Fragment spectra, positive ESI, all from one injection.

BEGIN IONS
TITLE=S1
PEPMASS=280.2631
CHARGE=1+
55.055 33 C4H7+
57.070 12 C4H9+
67.055 29 C5H7+
69.070 42 C5H9+
71.086 5 C5H11+
79.055 8 C6H7+
81.070 42 C6H9+
83.086 29 C6H11+
91.055 7 C7H7+
93.070 11 C7H9+
95.086 45 C7H11+
97.065 6 C6H9O+
97.101 18 C7H13+
100.076 8 C5H10NO+
105.070 7 C8H9+
107.086 10 C8H11+
109.101 27 C8H13+
114.091 8 C6H12NO+
119.086 7 C9H11+
121.101 11 C9H13+
123.117 14 C9H15+
128.107 7 C7H14NO+
133.101 10 C10H13+
135.117 9 C10H15+
137.133 6 C10H17+
147.118 7 C11H15+
149.133 9 C11H17+
151.147 5 C11H19+
161.132 7
163.148 8 C12H19+
165.163 7 C12H21+
179.179 6 C13H23+
245.226 36 C18H29+ (loss of H2O + NH3)
263.236 61
264.240 9
280.263 100 C18H34NO+ precursor
END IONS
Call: Composition C18H34NO+; not identified further. (p = 1.00). Retention time: 413 s. Collision energy 40.

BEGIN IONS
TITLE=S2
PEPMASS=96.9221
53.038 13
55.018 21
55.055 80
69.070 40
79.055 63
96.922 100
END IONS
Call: Unknown. Retention time: 413 s. Collision energy 40.

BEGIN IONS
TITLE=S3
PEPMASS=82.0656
55.055 100 C4H7+ (loss of HCN)
80.058 5
END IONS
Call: Ion formula probably C5H8N+. (p = 0.64). Retention time: 413 s. Collision energy 40.

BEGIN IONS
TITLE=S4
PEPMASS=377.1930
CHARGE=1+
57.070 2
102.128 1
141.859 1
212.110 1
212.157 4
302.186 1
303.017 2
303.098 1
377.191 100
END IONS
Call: Low-mass fragments fit 102.128 C6H16N+, 57.070 C4H9+. Retention time: 413 s. Collision energy 40.

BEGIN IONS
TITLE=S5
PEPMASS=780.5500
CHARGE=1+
55.055 18 C4H7+
56.050 5 C3H6N+
57.071 4 C4H9+
67.055 21 C5H7+
69.070 22 C5H9+
71.073 15
79.055 10 C6H7+
81.070 23 C6H9+
83.086 14 C6H11+
86.097 71 C5H12N+
93.070 10 C7H9+
95.086 18 C7H11+
97.102 7 C7H13+
107.086 5 C8H11+
109.101 6 C8H13+
121.101 9 C9H13+
135.117 6 C10H15+
146.982 100 C2H5NaO4P+
184.073 9
575.503 5
597.484 22
598.490 7
721.476 17
722.478 5
780.547 18 C42H80NNaO8P+ precursor
END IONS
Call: Likely formula C42H80NO8P ([M+Na]+, ion C42H80NNaO8P+). (p = 0.89). Retention time: 413 s. Collision energy 40.

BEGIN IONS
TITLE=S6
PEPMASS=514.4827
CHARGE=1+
88.112 100 C5H14N+
89.060 7
END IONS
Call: Ion formula probably C31H64NO4+. This scan alone may not settle the call. (p = 0.75). Retention time: 414 s. Collision energy 40.

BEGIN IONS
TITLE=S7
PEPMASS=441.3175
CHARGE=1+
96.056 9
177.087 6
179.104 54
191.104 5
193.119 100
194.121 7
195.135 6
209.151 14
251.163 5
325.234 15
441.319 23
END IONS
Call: Candidate ion formulas, none certain: C21H41N6O4+ 0.28. Low-mass fragments fit 96.056 C4H6N3+. Retention time: 414 s. Collision energy 40.

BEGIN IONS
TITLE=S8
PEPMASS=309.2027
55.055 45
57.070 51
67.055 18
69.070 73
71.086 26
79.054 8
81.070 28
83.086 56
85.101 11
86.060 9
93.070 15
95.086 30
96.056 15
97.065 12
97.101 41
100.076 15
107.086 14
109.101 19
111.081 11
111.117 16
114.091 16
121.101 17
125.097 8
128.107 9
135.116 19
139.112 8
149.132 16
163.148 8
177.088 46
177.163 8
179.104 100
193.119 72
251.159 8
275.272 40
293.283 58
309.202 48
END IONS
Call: Candidate ion formulas, none certain: C14H25N6O2+ 0.22. Low-mass fragments fit 139.112 C9H15O+, 128.107 C7H14NO+, 114.091 C6H12NO+, 111.117 C8H15+, 111.081 C7H11O+, 109.101 C8H13+, 107.086 C8H11+, 100.076 C5H10NO+, 97.101 C7H13+, 97.065 C6H9O+, 96.056 C4H6N3+, 95.086 C7H11+, 93.070 C7H9+, 86.060 C4H8NO+, 85.101 C6H13+, 83.086 C6H11+, 81.070 C6H9+, 79.054 C6H7+, 71.086 C5H11+, 69.070 C5H9+, 67.055 C5H7+, 57.070 C4H9+, 55.055 C4H7+. Retention time: 414 s. Collision energy 40.

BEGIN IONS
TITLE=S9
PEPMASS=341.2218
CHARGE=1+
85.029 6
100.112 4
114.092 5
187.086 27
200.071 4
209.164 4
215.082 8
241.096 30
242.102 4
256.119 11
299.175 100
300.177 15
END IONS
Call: Candidate ion formulas, none certain: C21H29N2O2+ 0.54. Assuming C21H29N2O2+: peaks explained: 299.175 C18H23N2O2+, 241.096 C14H13N2O2+, 215.082 C12H11N2O2+, 209.164 C12H21N2O+, 200.071 C12H10NO2+, 187.086 C11H11N2O+, 114.092 C6H12NO+, 100.112 C6H14N+, 85.029 C4H5O2+. Losses from the precursor: C3H6 to 299.175. Retention time: 414 s. Collision energy 40.

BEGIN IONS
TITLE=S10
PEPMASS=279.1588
55.055 50 C4H7+
57.071 22 C4H9+
67.055 49 C5H7+
69.070 65 C5H9+
71.086 10 C5H11+
79.055 12 C6H7+
81.070 68 C6H9+
83.086 45 C6H11+
91.054 11 C7H7+
93.070 18 C7H9+
95.086 71 C7H11+
97.065 10 C6H9O+
97.101 27 C7H13+
100.076 11
105.070 10 C8H9+
107.086 16 C8H11+
109.101 43 C8H13+
114.092 11
119.085 11 C9H11+
121.101 19 C9H13+
123.117 22 C9H15+
128.107 10
133.101 14 C10H13+
135.117 16 C10H15+
137.133 10 C10H17+
142.123 9
147.117 14 C11H15+
149.023 63 C8H5O3+
149.133 14 C11H17+
151.149 9 C11H19+
161.131 12
163.148 11 C12H19+
165.164 11 C12H21+
179.179 10 C13H23+ (loss of C3O4)
245.226 54
263.236 100
END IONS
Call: Likely formula C16H22O4 ([M+H]+, ion C16H23O4+). (p = 0.98). Retention time: 414 s. Collision energy 40.
Ranked candidates for C16H22O4 [M+H]+: Dibutyl phthalate, CCCCOC(=O)c1ccccc1C(=O)OCCCC 0.30; Diisobutyl phthalate, CC(C)COC(=O)c1ccccc1C(=O)OCC(C)C 0.11; other 0.59

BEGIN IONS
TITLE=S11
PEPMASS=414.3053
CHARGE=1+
59.050 14 C3H7O+
87.044 4 C4H7O2+
89.060 46 C4H9O2+
91.055 5 C7H7+
119.086 100 C9H11+
147.101 26 C7H15O3+
205.143 12 C10H21O4+
397.279 8
END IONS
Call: Likely formula C19H40O8 ([M+NH4]+, ion C19H44NO8+). (p = 0.77). Retention time: 414 s. Collision energy 40.

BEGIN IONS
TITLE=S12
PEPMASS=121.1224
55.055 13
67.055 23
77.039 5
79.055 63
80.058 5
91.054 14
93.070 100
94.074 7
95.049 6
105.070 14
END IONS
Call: Unassigned. Retention time: 414 s. Collision energy 40.

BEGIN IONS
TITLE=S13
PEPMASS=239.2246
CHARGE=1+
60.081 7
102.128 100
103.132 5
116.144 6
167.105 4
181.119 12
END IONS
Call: Low-mass fragments fit 116.144 C7H18N+, 102.128 C6H16N+, 60.081 C3H10N+. Retention time: 414 s. Collision energy 40.

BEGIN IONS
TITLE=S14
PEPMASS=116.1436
70.065 7
74.097 100 C4H12N+ (loss of C3H6)
116.143 81 C7H18N+ precursor
END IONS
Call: Likely formula C7H17N ([M+H]+, ion C7H18N+). Likely class: Organonitrogen compounds. (p = 0.89). Retention time: 415 s. Collision energy 40.
Ranked candidates for C7H17N [M+H]+: Butylisopropylamine, CCCCNC(C)C 0.17; methanidyl(dipropyl)azanium, [CH2-][NH+](CCC)CCC 0.03; other 0.80

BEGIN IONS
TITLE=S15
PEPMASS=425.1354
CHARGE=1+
60.081 12
85.029 100 C4H5O2+
365.192 8
END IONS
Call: Tentatively Cc1ccc(C2OC3COC(c4ccc(C)cc4)OC3C(C(O)CO)O2)cc1 (C22H26O6, [M+K]+). Another ion of the same compound would help confirm this. (p = 0.54). Retention time: 415 s. Collision energy 40.

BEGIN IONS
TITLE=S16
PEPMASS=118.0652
51.024 3 C4H3+ (loss of C4H5N)
53.039 18 C4H5+ (loss of C4H3N)
72.081 9
77.039 32 C6H5+ (loss of C2H3N)
91.055 38 C7H7+ (loss of HCN)
95.049 47
96.052 2
103.054 2
104.063 3
105.045 8
118.065 100 C8H8N+ precursor
END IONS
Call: Ion formula probably C8H8N+. Possibly formed in the source. (p = 0.64). Retention time: 415 s. Collision energy 40.

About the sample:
Sample origin: Homo sapiens
Acquired on: Thermo Q Exactive HF-X Orbitrap
Study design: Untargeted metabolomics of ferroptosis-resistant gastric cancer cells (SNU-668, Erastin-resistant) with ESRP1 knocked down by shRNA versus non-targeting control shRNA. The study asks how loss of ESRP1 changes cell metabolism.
Genotype: ESRP1 knockdown (shRNA)
Strain: SNU-668 Erastin-resistant
Material: gastric cancer cells
Method: positive ion mode
Run details: treatment: Knockout
Project: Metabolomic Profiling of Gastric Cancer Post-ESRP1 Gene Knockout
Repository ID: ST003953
